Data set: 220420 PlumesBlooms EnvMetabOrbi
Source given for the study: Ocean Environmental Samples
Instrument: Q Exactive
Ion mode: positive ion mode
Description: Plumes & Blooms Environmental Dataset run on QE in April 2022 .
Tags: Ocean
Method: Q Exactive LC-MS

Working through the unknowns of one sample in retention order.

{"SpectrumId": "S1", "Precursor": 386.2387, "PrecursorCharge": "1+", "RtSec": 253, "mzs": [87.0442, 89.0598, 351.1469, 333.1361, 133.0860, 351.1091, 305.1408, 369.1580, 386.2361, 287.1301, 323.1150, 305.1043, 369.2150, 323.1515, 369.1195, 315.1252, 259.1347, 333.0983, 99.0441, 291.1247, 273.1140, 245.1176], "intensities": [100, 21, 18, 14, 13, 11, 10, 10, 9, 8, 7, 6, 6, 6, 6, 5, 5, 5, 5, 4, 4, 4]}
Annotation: Main product ions: 133.0860 C6H13O3+, 89.0598 C4H9O2+, 87.0442 C4H7O2+. C16H36NO9+; most likely C16H32O9 as [M+NH4]+. No structure assigned. (p = 0.89)

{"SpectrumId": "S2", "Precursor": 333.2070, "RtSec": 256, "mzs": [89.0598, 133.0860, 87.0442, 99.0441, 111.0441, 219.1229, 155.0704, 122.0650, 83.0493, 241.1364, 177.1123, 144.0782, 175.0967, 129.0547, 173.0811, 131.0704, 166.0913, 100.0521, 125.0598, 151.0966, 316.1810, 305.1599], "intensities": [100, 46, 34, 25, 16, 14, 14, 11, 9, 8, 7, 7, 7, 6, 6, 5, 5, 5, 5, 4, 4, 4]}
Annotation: Small ions: 133.0860 C6H13O3+, 111.0441 C6H7O2+, 99.0441 C5H7O2+, 89.0598 C4H9O2+, 87.0442 C4H7O2+. Formula candidates: C20H29O4+ 0.13. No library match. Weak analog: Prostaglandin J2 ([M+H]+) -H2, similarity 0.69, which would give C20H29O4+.

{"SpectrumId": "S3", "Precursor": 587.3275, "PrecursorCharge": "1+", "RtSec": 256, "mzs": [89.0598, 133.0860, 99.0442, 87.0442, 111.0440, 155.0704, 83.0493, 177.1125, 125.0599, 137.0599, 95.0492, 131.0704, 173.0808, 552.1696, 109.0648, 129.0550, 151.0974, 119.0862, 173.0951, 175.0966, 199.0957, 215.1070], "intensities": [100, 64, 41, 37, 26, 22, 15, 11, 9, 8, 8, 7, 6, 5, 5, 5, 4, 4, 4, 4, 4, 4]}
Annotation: Fragments: 133.0860 C6H13O3+, 99.0442 C5H7O2+, 89.0598 C4H9O2+, 87.0442 C4H7O2+. C26H51O14+; most likely C26H50O14 as [M+H]+. No structure assigned. (p = 0.88).
Ranked candidates for C26H50O14 [M+H]+: OCCOCCOCCOCCOCCOC1COC2C(OCCOCCOCCOCCOCCO)COC12 (in silico) (0.09) | O=C(CCCCC(=O)OCCOCCOCCOCCOCCO)OCCOCCOCCOCCOCCO (in silico) (0.04) | something else (0.87)

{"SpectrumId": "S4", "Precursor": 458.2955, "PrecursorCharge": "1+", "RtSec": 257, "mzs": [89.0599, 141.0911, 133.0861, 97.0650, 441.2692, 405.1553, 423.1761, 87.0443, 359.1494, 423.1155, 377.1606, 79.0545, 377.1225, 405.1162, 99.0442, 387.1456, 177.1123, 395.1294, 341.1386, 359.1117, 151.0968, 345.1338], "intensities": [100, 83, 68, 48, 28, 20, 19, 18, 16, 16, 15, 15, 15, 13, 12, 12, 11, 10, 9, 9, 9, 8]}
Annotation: Precursor loses NH3 to 441.2692. Best ion formula, uncertain: C20H44NO10+. The call may need more than this one scan. (p = 0.57)

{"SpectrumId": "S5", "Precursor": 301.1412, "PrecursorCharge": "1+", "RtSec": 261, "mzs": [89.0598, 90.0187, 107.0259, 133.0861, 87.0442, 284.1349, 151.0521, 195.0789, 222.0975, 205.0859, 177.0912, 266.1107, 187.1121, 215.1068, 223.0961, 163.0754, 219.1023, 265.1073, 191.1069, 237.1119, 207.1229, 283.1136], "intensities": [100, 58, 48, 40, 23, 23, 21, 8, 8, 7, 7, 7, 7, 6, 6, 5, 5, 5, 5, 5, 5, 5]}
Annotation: Best ion formula, uncertain: C12H26ClO6+. This ion alone may not settle the call. (p = 0.81)

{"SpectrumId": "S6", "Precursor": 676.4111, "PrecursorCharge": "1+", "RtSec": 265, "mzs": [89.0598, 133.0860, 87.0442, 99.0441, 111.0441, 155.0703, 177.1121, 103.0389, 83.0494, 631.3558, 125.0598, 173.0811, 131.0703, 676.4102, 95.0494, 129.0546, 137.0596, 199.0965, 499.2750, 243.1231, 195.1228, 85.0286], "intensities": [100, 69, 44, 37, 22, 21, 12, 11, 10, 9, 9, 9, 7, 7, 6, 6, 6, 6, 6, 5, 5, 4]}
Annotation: Fragment formulas: 133.0860 C6H13O3+, 99.0441 C5H7O2+, 89.0598 C4H9O2+, 87.0442 C4H7O2+. Best ion formula, uncertain: C30H62NO15+. (p = 0.59).
Ranked candidates for C30H58O15 [M+NH4]+: CCOCCOCCOCCOCCOCCOC1COC2C(OCCOCCOCCOCCOCCOCCO)COC12 (in silico) (0.12) | something else (0.88)

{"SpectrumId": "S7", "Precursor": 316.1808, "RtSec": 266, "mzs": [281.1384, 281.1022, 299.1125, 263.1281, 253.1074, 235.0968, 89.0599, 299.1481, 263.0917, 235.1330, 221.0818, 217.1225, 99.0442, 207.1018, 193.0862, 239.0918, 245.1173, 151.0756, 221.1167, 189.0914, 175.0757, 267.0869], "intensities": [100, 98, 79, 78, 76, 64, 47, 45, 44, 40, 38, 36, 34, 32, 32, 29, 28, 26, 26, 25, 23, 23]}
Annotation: Small ions: 151.0756 C9H11O2+, 99.0442 C5H7O2+, 89.0599 C4H9O2+. No confident formula. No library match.

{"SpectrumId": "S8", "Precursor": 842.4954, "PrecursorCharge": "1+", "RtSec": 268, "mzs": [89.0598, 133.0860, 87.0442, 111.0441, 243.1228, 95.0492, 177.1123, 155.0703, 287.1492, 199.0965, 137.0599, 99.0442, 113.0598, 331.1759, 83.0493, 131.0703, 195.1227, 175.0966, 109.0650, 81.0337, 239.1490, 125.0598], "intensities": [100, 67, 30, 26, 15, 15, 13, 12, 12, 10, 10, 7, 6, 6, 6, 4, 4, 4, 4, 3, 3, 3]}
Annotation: Best ion formula, uncertain: C36H76NO20+. This ion alone may not settle the call. (p = 0.69)

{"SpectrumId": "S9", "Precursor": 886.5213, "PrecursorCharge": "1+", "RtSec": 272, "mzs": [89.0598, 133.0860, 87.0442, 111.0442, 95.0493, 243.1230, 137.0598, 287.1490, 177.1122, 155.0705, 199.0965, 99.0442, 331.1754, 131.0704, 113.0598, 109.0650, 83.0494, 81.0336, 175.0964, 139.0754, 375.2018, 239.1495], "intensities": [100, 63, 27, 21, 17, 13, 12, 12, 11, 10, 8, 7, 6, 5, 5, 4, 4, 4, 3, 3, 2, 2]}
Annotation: Small ions: 133.0860 C6H13O3+, 111.0442 C6H7O2+, 95.0493 C6H7O+, 89.0598 C4H9O2+, 87.0442 C4H7O2+. No confident formula. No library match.

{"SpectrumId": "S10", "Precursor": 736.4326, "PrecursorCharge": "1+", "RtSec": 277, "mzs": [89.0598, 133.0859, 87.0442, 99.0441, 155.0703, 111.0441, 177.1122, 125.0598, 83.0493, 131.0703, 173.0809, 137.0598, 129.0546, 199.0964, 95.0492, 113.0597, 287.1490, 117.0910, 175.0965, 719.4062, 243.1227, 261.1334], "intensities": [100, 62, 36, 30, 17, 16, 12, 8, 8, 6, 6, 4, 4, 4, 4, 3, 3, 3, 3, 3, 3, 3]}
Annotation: Assigned ions: 133.0859 C6H13O3+, 99.0441 C5H7O2+, 89.0598 C4H9O2+, 87.0442 C4H7O2+. C32H66NO17+; most likely C32H62O17 as [M+NH4]+. No structure assigned. (p = 0.88).
Ranked candidates for C32H62O17 [M+NH4]+: OCCOCCOCCOCCOCCOCCOCCOC1COC2C(OCCOCCOCCOCCOCCOCCO)COC12 (in silico) (0.12) | something else (0.88)

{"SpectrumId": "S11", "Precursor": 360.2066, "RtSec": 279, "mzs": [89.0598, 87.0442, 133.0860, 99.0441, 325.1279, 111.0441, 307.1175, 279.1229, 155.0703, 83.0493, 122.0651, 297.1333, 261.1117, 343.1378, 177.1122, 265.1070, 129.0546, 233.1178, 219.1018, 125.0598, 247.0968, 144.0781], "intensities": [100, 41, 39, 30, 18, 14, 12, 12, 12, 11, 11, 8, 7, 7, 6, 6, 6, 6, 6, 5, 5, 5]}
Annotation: Small ions: 133.0860 C6H13O3+, 111.0441 C6H7O2+, 99.0441 C5H7O2+, 89.0598 C4H9O2+, 87.0442 C4H7O2+. No confident formula. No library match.

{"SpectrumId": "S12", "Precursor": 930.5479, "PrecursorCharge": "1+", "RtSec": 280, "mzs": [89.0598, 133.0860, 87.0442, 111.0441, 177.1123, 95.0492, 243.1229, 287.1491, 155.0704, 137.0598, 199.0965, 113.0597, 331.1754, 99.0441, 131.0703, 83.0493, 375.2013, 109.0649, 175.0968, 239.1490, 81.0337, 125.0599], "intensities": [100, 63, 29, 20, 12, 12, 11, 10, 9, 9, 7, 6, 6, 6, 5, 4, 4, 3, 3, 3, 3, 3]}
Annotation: C40H84NO22+; most likely C20H40O11 as [2M+NH4]+. No structure assigned. Class: Organooxygen compounds. This ion alone may not settle the call. (p = 0.85)

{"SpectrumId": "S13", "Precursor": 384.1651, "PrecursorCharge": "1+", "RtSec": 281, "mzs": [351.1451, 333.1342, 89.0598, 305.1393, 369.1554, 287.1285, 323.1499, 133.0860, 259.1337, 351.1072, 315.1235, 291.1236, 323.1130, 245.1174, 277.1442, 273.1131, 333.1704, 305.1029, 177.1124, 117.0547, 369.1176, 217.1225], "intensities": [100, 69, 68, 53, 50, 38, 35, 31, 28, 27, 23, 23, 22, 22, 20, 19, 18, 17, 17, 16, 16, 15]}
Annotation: Peaks explained: 305.1393 C17H21O5+, 89.0598 C4H9O2+. Best ion formula, uncertain: C18H26NO8+. (p = 0.72)

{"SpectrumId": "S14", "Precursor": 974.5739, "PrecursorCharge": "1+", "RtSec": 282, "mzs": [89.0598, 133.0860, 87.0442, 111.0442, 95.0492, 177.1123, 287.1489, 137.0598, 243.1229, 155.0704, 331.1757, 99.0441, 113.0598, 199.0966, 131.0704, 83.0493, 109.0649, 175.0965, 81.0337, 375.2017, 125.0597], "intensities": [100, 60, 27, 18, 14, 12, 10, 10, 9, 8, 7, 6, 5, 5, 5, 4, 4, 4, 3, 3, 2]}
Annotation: Small ions: 133.0860 C6H13O3+, 111.0442 C6H7O2+, 95.0492 C6H7O+, 89.0598 C4H9O2+, 87.0442 C4H7O2+. No confident formula. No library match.

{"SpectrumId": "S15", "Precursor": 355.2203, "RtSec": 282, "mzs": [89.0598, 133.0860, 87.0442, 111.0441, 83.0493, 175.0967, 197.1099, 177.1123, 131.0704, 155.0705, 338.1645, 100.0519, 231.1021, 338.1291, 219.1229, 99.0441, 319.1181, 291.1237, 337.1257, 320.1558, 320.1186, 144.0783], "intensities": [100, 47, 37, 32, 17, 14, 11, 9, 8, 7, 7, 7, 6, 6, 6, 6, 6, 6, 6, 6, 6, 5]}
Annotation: Small ions: 133.0860 C6H13O3+, 111.0441 C6H7O2+, 89.0598 C4H9O2+, 87.0442 C4H7O2+, 83.0493 C5H7O+. No confident formula. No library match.
